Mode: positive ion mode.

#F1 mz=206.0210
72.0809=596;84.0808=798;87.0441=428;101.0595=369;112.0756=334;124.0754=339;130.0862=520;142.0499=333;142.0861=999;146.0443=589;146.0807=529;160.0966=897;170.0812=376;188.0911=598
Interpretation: Ion formula probably C8H9KNO3+. This ion alone may not settle the call. Much of the strong signal is not assigned to this ion. It comes off at 0.3 min.

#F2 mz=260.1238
84.0809=69 = C5H10N+;86.0600=51 = C4H8NO+;86.0966=31 = C5H12N+;87.0441=65 = C4H7O2+;114.0552=29 = C5H8NO2+;130.0860=39 = C6H12NO2+;146.0921=242 = C5H12N3O2+;182.0927=38 = C8H12N3O2+ loss of C2H6O3;200.1034=147 = C8H14N3O3+ loss of C2H4O2;236.9407=177;242.1137=113 = C10H16N3O4+ loss of H2O;242.1397=61;254.9514=165;260.1247=999 = precursor
Interpretation: Ion C10H18N3O5+, likely [M+H]+ of C10H17N3O5; structure open. This scan alone may not settle the call. It comes off at 0.3 min.

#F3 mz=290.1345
70.0653=48 = C4H8N+;84.0808=30 = C5H10N+;86.0600=46 = C4H8NO+;87.0439=67 = C4H7O2+;101.0594=28 = C5H9O2+;144.0655=56 = C6H10NO3+;146.0923=175 = C5H12N3O2+;159.0275=34 = C4H5N3O4+•;200.1031=59 = C8H14N3O3+ loss of C3H6O3;254.1386=29;258.1083=26 = C10H16N3O5+ loss of CH4O;272.1224=105;272.1501=60;290.1337=999 = precursor
Interpretation: Ion formula probably C11H20N3O6+. The call may need more than this one scan. It comes off at 0.3 min.

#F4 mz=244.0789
70.0653=226 = C4H8N+;84.0809=259 = C5H10N+;86.0600=95 = C4H8NO+;101.0595=152 = C5H9O2+;112.0503=131;116.0703=134 = C5H10NO2+;128.0705=149 = C6H10NO2+;142.9479=355;153.1020=119;180.0650=100;203.0525=126 = C6H12NaO6+ loss of C2H3N;226.0683=210 = C8H13NNaO5+ loss of H2O;226.1067=118;244.0791=999 = precursor
Interpretation: Ion C8H15NNaO6+, likely [M+Na]+ of C8H15NO6; structure open. This scan alone may not settle the call. It comes off at 0.3 min.

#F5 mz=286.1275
55.0547=163 = C4H7+;83.0488=114 = C5H7O+;87.0437=95 = C4H7O2+;101.0596=316 = C5H9O2+;122.0601=187 = C7H8NO+;138.0538=101;142.0853=118 = C7H12NO2+;168.0642=115;186.0749=92;214.9627=143;222.1117=187 = C12H16NO3+ loss of CH2O2 + H2O;238.1070=285 = C12H16NO4+ loss of CH4O2;268.1171=276 = C13H18NO5+ loss of H2O;286.1266=999 = precursor
Interpretation: Ion formula probably C13H20NO6+. It comes off at 0.4 min.

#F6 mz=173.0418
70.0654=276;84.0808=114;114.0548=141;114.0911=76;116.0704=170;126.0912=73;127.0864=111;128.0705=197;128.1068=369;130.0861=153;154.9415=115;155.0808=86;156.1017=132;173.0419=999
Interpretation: Unknown. It comes off at 0.3 min.

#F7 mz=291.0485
70.0653=244 = C4H8N+;84.0807=250 = C5H10N+;86.0602=169 = C4H8NO+;87.0438=372 = C4H7O2+;98.0597=178 = C5H8NO+;130.0861=222;144.0652=231 = C6H10NO3+;146.0923=999;159.0275=352;175.0017=368;200.1024=234;272.1214=322;272.1501=169;274.1281=292
Interpretation: Ion formula probably C10H12KN4O4+. It comes off at 0.3 min.

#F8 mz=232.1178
72.0810=237 = C4H10N+;84.0807=131 = C5H10N+;86.0964=247 = C5H12N+;101.0596=144 = C5H9O2+;114.0548=100 = C5H8NO2+;116.0705=98 = C5H10NO2+;128.0705=150 = C6H10NO2+;168.1017=223 = C9H14NO2+ loss of CH2O2 + H2O;172.0964=139 = C8H14NO3+ loss of C2H4O2;186.1122=593 = C9H16NO3+ loss of CH2O2;196.0965=97 = C10H14NO3+ loss of 2 H2O;214.1068=326 = C10H16NO4+ loss of H2O;214.1423=118;232.1177=999 = precursor
Interpretation: [M+H]+ of C10H17NO5; best candidate, uncertain: CC(C)C(C(=O)O)N1CC(O)CC1C(=O)O. It comes off at 0.3 min.
Candidates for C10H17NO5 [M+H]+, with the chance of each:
CC(C)C(C(=O)O)N1CC(O)CC1C(=O)O: 55%
aminoadipic-acid-C4:0, CCCC(=O)NC(CCCC(=O)O)C(=O)O: 8%
O=C(O)CCCCN1CC(=O)C(O)C1CO: 5%
O=C(O)C1CCCN2C(CO)C(O)C(O)C12: 3%
O=C(O)CCCCN1CC(O)CC1C(=O)O (in silico): 3%
other: 26%

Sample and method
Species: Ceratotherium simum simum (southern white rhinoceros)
Instrument: Q Exactive
Sex: female
Method: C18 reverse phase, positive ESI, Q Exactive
Extract: methanol-water (1:1)
Health: healthy
Setting: zoo
Latitude and longitude as deposited: 32.88 N, 117.23 W
Material: feces
Data set: SD Zoo - Rhino fecal samples 2019
Accession: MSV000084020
